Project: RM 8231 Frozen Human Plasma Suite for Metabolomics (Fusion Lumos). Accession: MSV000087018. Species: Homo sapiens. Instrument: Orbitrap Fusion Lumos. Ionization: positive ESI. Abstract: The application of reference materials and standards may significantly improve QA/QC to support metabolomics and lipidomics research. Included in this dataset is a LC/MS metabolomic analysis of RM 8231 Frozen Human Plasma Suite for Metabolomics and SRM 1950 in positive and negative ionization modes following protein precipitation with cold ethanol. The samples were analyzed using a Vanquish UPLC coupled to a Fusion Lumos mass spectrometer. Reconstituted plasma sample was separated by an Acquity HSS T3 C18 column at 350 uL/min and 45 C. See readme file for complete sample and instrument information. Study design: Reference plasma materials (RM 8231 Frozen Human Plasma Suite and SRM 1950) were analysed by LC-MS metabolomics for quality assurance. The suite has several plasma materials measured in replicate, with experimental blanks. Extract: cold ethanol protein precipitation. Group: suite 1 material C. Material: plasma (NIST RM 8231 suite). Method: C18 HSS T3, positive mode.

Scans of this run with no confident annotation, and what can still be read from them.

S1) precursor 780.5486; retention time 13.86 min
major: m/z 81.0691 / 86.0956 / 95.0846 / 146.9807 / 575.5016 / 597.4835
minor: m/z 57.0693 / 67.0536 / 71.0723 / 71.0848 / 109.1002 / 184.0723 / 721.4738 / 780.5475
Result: C42H80NNaO8P+; most likely C42H80NO8P as [M+Na]+. No structure assigned. Likely class: Glycerophospholipids.
Peak assignments: 780.5475: precursor | 721.4738: C39H71NaO8P+ loss of C3H9N | 597.4835: C39H65O4+ | 575.5016: C40H65NO+• | 146.9807: C2H5NaO4P+ | 109.1002: C8H13+ | 95.0846: C7H11+ | 86.0956: C5H12N+ | 81.0691: C6H9+ | 71.0848: C5H11+ | 67.0536: C5H7+ | 57.0693: C4H9+

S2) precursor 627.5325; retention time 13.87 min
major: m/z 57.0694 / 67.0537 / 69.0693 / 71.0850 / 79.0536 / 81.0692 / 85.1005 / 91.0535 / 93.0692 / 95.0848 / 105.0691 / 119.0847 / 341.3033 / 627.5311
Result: Ion formula probably C41H71O4+.
Peak assignments: 627.5311: precursor | 341.3033: C21H41O3+ | 119.0847: C9H11+ | 105.0691: C8H9+ | 95.0848: C7H11+ | 93.0692: C7H9+ | 91.0535: C7H7+ | 85.1005: C6H13+ | 81.0692: C6H9+ | 79.0536: C6H7+ | 71.0850: C5H11+ | 69.0693: C5H9+ | 67.0537: C5H7+ | 57.0694: C4H9+

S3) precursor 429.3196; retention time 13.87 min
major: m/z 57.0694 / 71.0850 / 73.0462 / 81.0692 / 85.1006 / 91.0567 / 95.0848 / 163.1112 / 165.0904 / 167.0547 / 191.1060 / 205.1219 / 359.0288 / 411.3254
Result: C24H45O6+; most likely C24H44O6 as [M+H]+. No structure assigned.
Candidates for C24H44O6 [M+H]+, with the chance of each: Stearolac, CCCCCCCCCCCCCCCCCC(=O)OC(C)C(=O)OC(C)C(=O)O 0.36 | other 0.64
Peak assignments: 205.1219: C13H17O2+ | 191.1060: C12H15O2+ | 167.0547: C5H11O6+ | 165.0904: C10H13O2+ | 163.1112: C11H15O+ | 95.0848: C7H11+ | 85.1006: C6H13+ | 81.0692: C6H9+ | 71.0850: C5H11+ | 57.0694: C4H9+

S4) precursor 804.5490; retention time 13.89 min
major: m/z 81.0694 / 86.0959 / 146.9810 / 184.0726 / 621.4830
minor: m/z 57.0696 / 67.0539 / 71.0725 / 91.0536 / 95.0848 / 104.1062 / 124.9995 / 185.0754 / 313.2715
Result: Ion formula probably C44H80NNaO8P+.
Peak assignments: 313.2715: C19H37O3+ | 146.9810: C2H5NaO4P+ | 104.1062: C5H14NO+ | 95.0848: C7H11+ | 91.0536: C7H7+ | 86.0959: C5H12N+ | 81.0694: C6H9+ | 67.0539: C5H7+ | 57.0696: C4H9+

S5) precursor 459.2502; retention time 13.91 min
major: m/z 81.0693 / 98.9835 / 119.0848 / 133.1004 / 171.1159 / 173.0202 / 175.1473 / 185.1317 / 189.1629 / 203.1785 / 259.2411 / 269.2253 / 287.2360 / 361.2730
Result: Composition C23H40O7P+; not identified further.
Peak assignments: 269.2253: C20H29+ | 259.2411: C19H31+ | 203.1785: C15H23+ | 189.1629: C14H21+ | 185.1317: C14H17+ | 175.1473: C13H19+ | 173.0202: C3H10O6P+ | 171.1159: C13H15+ | 133.1004: C10H13+ | 119.0848: C9H11+ | 98.9835: H4O4P+ | 81.0693: C6H9+

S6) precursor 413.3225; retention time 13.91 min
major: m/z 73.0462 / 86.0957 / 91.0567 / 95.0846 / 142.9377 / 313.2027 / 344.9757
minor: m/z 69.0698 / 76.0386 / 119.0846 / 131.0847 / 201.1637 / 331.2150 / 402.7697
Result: By mass alone: 131.0847 C10H11+, 119.0846 C9H11+, 95.0846 C7H11+, 86.0957 C5H12N+, 76.0386 C2H6NO2+, 69.0698 C5H9+. Formula: undetermined. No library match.

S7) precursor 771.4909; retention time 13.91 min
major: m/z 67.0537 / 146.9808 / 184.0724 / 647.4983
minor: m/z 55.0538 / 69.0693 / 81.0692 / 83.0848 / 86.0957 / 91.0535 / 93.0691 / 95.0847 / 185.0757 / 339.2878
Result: By mass alone: 95.0847 C7H11+, 93.0691 C7H9+, 91.0535 C7H7+, 86.0957 C5H12N+, 83.0848 C6H11+, 81.0692 C6H9+, 69.0693 C5H9+, 67.0537 C5H7+, 55.0538 C4H7+. Formula: undetermined. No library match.

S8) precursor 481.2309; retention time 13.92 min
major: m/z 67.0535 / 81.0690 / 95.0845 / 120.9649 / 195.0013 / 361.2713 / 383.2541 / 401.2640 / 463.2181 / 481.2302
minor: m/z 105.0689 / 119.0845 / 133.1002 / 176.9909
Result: Probably LPA 20:4, C23H39O7P, as [M+Na]+.
Peak assignments: 481.2302: precursor | 463.2181: C23H37NaO6P+ loss of H2O | 401.2640: C23H38NaO4+ loss of HPO3 | 383.2541: C23H36NaO3+ loss of H3PO4 | 195.0013: C3H9NaO6P+ | 176.9909: C3H7NaO5P+ | 133.1002: C10H13+ | 119.0845: C9H11+ | 105.0689: C8H9+ | 95.0845: C7H11+ | 81.0690: C6H9+ | 67.0535: C5H7+

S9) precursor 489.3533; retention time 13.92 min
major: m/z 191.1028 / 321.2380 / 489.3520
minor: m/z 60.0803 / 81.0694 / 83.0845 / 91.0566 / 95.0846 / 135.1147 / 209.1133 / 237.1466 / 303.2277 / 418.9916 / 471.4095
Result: Ion formula probably C28H50NaO5+. Possibly formed in the source.
Peak assignments: 489.3520: precursor | 321.2380: C18H34NaO3+ | 303.2277: C18H32NaO2+ | 237.1466: C14H21O3+ | 209.1133: C10H18NaO3+ | 191.1028: C10H16NaO2+ | 95.0846: C7H11+ | 83.0845: C6H11+ | 81.0694: C6H9+

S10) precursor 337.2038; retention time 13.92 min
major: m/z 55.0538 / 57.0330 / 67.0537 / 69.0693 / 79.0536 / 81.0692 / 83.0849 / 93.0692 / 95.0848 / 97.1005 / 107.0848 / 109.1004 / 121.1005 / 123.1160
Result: By mass alone: 123.1160 C9H15+, 121.1005 C9H13+, 109.1004 C8H13+, 107.0848 C8H11+, 97.1005 C7H13+, 95.0848 C7H11+, 93.0692 C7H9+, 83.0849 C6H11+, 81.0692 C6H9+, 79.0536 C6H7+, 69.0693 C5H9+, 67.0537 C5H7+, 57.0330 C3H5O+, 55.0538 C4H7+. Candidate ion formulas, none certain: C16H33O5S+ (97% of fragment height). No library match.

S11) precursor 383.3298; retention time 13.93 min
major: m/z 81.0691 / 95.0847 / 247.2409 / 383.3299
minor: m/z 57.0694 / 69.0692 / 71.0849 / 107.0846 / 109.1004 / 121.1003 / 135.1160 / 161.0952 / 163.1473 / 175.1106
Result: Tentatively 3,5-cholestadien-7-one, CC(C)CCCC(C)C1CCC2C3C(=O)C=C4C=CCCC4(C)C3CCC12C or a related isomer (C27H42O, [M+H]+).
Candidates for C27H42O [M+H]+, with the chance of each: 3,5-cholestadien-7-one, CC(C)CCCC(C)C1CCC2C3C(=O)C=C4C=CCCC4(C)C3CCC12C 0.41 | CC(C)CCCC(C)C1CCC2C3=CC=C4CC(=O)CCC4(C)C3CCC21C 0.20 | CC(C)CCCC(C)C1CCC2C3=CC(=O)C4CC=CCC4(C)C3CCC21C 0.06 | other 0.33
Peak assignments: 383.3299: precursor | 247.2409: C18H31+ | 175.1106: C12H15O+ | 163.1473: C12H19+ | 161.0952: C11H13O+ | 135.1160: C10H15+ | 121.1003: C9H13+ | 109.1004: C8H13+ | 107.0846: C8H11+ | 95.0847: C7H11+ | 81.0691: C6H9+ | 71.0849: C5H11+ | 69.0692: C5H9+ | 57.0694: C4H9+

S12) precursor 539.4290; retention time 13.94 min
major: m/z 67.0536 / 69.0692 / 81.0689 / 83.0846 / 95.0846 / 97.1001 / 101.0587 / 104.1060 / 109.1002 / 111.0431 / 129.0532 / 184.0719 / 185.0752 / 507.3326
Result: By mass alone: 129.0532 C6H9O3+, 111.0431 C6H7O2+, 109.1002 C8H13+, 104.1060 C5H14NO+, 101.0587 C5H9O2+, 97.1001 C7H13+, 95.0846 C7H11+, 83.0846 C6H11+, 81.0689 C6H9+, 69.0692 C5H9+, 67.0536 C5H7+. Commonly read as 104.1060 (choline), though other structures fit. Formula: undetermined. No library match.

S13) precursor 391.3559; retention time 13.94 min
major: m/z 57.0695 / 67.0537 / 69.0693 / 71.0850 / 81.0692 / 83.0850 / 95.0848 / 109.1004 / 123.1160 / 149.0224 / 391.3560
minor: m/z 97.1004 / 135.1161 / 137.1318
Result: Composition C26H47O2+; not identified further. Likely class: Fatty Acyls.
Peak assignments: 391.3560: precursor | 137.1318: C10H17+ | 135.1161: C10H15+ | 123.1160: C9H15+ | 109.1004: C8H13+ | 97.1004: C7H13+ | 95.0848: C7H11+ | 83.0850: C6H11+ | 81.0692: C6H9+ | 71.0850: C5H11+ | 69.0693: C5H9+ | 67.0537: C5H7+ | 57.0695: C4H9+

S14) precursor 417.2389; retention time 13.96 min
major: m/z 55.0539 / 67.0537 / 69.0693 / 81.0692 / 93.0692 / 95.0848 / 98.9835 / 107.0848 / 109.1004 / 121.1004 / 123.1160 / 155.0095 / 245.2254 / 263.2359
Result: Ion formula probably C21H38O6P+.
Candidates for C21H37O6P [M+H]+, with the chance of each: CPA(18:2(9Z,12Z)/0:0), CCCCCC=CCC=CCCCCCCCC(=O)OCC1COP(=O)(O)O1 0.32 | other 0.68
Peak assignments: 263.2359: C18H31O+ | 245.2254: C18H29+ | 155.0095: C3H8O5P+ | 123.1160: C9H15+ | 121.1004: C9H13+ | 109.1004: C8H13+ | 107.0848: C8H11+ | 98.9835: H4O4P+ | 95.0848: C7H11+ | 93.0692: C7H9+ | 81.0692: C6H9+ | 69.0693: C5H9+ | 67.0537: C5H7+ | 55.0539: C4H7+

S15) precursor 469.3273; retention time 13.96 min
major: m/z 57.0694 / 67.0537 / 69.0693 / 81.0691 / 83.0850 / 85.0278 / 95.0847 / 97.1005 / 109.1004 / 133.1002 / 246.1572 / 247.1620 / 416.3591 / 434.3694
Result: Ion formula probably C28H46NaO4+. This ion alone may not settle the call.
Peak assignments: 133.1002: C10H13+ | 109.1004: C8H13+ | 97.1005: C7H13+ | 95.0847: C7H11+ | 85.0278: C4H5O2+ | 83.0850: C6H11+ | 81.0691: C6H9+ | 69.0693: C5H9+ | 67.0537: C5H7+ | 57.0694: C4H9+
